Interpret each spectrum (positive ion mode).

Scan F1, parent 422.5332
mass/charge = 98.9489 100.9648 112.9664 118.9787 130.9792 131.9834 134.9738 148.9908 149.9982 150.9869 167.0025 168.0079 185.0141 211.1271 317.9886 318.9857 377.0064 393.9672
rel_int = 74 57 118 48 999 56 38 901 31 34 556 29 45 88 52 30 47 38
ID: Likely inorganic or metal-containing ion. Estimated probability 0.80. It comes off at 0.0 min.

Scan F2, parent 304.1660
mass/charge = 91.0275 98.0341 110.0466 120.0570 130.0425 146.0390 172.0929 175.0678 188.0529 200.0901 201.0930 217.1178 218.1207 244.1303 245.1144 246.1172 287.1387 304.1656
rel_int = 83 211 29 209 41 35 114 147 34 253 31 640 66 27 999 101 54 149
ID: Reads as magnesium adduct ion (MgC14H29O3Cl+). Estimated probability 0.91. It comes off at 0.8 min.

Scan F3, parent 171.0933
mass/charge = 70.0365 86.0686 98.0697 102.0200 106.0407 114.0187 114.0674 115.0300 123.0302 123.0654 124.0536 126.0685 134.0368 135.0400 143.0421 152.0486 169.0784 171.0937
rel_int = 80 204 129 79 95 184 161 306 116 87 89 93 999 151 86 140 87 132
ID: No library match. No confident formula. Precursor loses C4H8 to 115.0300. It comes off at 1.0 min.

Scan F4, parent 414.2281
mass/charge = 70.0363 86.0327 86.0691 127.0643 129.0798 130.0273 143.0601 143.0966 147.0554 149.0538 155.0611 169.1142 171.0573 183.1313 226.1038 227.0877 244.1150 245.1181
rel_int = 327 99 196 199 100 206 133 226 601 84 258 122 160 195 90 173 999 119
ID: Reads as magnesium adduct ion (MgC18H36N3O4S+). Estimated probability 0.63. It comes off at 1.1 min.

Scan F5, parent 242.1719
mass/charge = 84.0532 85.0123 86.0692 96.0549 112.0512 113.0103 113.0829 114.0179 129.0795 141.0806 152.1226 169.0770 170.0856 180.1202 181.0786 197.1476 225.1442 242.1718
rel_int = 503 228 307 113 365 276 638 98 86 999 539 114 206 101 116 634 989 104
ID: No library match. No confident formula. Precursor loses NH3 to 225.1442. It comes off at 0.5 min.

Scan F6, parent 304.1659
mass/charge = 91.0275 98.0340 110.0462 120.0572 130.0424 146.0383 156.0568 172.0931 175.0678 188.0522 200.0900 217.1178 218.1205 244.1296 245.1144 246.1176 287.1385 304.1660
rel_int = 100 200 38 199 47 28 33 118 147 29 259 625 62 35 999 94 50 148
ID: Reads as magnesium adduct ion (MgC14H29O3Cl+). Estimated probability 0.91. It comes off at 0.8 min.

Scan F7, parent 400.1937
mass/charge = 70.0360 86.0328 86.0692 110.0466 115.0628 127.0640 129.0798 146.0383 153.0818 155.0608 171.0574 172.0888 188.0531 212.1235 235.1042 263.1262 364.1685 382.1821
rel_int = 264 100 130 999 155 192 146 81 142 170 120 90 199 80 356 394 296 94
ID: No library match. No confident formula. By mass alone: 155.0608 C10H7N2+. It comes off at 0.9 min.

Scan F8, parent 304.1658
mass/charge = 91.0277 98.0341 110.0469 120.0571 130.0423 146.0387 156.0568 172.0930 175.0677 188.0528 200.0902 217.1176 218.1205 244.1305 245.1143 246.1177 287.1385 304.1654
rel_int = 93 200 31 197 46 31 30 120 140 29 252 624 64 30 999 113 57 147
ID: Reads as magnesium adduct ion (MgC14H29O3Cl+). Estimated probability 0.91. It comes off at 0.8 min.

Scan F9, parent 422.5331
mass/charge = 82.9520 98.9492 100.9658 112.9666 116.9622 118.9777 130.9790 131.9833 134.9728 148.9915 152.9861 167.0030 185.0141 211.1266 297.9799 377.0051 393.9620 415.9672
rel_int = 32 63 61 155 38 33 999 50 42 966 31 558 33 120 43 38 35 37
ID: Likely inorganic or metal-containing ion. Estimated probability 0.80. It comes off at 0.1 min.

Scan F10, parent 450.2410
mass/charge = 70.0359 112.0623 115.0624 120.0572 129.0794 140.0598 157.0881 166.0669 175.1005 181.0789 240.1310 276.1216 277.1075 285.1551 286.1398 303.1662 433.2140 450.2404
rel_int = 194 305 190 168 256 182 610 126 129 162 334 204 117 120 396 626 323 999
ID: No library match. No confident formula. Precursor loses NH3 to 433.2140. It comes off at 0.5 min.

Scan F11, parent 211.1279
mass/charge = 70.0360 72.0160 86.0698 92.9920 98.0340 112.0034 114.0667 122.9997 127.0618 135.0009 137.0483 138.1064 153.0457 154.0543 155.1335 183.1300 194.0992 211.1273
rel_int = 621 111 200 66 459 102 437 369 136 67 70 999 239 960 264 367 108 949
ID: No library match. No confident formula. It comes off at 0.1 min.

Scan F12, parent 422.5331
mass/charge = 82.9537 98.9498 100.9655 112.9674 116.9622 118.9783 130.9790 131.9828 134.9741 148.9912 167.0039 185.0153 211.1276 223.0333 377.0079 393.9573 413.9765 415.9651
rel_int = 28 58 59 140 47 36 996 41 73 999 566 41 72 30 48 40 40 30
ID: Likely inorganic or metal-containing ion. Estimated probability 0.80. It comes off at 0.1 min.

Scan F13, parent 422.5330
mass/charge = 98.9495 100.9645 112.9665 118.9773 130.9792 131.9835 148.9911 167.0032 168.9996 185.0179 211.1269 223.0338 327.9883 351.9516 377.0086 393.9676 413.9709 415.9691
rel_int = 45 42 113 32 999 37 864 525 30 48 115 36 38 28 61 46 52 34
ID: Likely inorganic or metal-containing ion. Estimated probability 0.80. It comes off at 0.1 min.

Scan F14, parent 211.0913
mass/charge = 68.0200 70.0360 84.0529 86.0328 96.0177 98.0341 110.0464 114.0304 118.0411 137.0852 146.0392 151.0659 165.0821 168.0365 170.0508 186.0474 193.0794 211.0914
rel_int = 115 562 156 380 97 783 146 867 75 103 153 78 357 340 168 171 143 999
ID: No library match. No confident formula. Precursor loses H2O to 193.0794. It comes off at 0.5 min.

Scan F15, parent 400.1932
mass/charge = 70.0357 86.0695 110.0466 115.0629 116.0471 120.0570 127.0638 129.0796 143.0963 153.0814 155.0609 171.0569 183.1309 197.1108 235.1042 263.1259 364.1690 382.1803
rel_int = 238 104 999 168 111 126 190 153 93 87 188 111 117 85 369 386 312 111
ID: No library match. No confident formula. By mass alone: 155.0609 C10H7N2+. It comes off at 1.0 min.

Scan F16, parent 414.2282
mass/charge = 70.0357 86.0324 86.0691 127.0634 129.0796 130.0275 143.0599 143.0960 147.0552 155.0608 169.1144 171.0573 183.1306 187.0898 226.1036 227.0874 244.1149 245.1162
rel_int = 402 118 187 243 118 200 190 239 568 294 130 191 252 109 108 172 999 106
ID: Reads as magnesium adduct ion (MgC18H36N3O4S+). Estimated probability 0.63. It comes off at 1.0 min.

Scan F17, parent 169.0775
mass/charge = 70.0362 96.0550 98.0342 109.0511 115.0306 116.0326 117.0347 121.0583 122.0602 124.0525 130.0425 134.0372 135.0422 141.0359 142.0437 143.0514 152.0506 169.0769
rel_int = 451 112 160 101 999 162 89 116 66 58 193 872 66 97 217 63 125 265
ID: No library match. No confident formula. Precursor loses NH3 to 152.0506. It comes off at 0.6 min.

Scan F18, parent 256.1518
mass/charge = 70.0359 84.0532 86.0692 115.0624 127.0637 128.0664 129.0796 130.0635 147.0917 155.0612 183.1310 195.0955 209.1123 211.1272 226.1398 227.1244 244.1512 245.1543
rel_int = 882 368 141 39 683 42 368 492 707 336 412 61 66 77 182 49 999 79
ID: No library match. No confident formula. Precursor loses CH2O to 226.1398. By mass alone: 147.0917 C9H11N2+. It comes off at 0.8 min.

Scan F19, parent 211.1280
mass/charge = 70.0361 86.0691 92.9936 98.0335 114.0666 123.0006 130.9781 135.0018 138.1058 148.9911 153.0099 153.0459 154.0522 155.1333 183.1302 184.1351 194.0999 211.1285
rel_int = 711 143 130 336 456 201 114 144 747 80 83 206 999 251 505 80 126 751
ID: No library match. No confident formula. Precursor loses NH3 to 194.0999. By mass alone: 114.0666 C4H8N3O+. It comes off at 0.0 min.

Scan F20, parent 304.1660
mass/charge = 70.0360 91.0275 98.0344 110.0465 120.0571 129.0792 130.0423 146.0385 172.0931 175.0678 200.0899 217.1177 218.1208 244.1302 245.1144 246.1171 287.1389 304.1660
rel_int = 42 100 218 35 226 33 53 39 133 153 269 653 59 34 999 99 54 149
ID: Reads as magnesium adduct ion (MgC14H29O3Cl+). Estimated probability 0.91. It comes off at 0.8 min.

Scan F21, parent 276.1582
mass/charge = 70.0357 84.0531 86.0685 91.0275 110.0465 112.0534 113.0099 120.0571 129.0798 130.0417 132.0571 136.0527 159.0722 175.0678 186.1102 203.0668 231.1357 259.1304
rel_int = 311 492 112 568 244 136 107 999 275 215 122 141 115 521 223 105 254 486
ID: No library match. No confident formula. Precursor loses NH3 to 259.1304, CH3NO to 231.1357. It comes off at 0.7 min.

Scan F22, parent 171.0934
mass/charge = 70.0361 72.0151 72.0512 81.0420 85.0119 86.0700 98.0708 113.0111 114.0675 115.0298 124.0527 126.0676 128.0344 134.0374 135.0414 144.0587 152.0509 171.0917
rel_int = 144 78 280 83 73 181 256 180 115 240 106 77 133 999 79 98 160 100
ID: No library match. No confident formula. Precursor loses C4H8 to 115.0298. It comes off at 1.0 min.

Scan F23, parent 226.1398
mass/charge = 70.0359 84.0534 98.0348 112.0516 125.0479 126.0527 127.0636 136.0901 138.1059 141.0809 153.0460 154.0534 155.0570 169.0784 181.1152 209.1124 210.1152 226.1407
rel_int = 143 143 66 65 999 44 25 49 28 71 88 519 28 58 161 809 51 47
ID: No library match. No confident formula. Precursor loses NH3 to 209.1124. It comes off at 0.3 min.

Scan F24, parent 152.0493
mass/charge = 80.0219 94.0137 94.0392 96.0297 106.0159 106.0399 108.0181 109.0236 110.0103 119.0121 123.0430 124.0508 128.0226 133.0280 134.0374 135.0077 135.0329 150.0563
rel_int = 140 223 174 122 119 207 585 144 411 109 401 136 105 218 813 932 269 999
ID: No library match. No confident formula. Precursor loses H2O to 134.0374. It comes off at 0.3 min.

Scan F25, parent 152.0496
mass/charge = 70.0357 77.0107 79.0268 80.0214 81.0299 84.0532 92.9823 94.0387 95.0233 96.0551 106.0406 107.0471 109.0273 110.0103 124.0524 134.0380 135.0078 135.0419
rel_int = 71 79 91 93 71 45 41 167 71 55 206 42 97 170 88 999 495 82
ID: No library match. No confident formula. Precursor loses H2O to 134.0380. It comes off at 0.3 min.

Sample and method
Sample origin: Bacillus sp.
Mass spectrometer: impact HD
Medium: TSB
Extract: SPE HLB, 100% MeOH elution
Material: culture extract of skin isolate
Setting: human skin isolate
Data set: Human Skin Microbiome Isolates
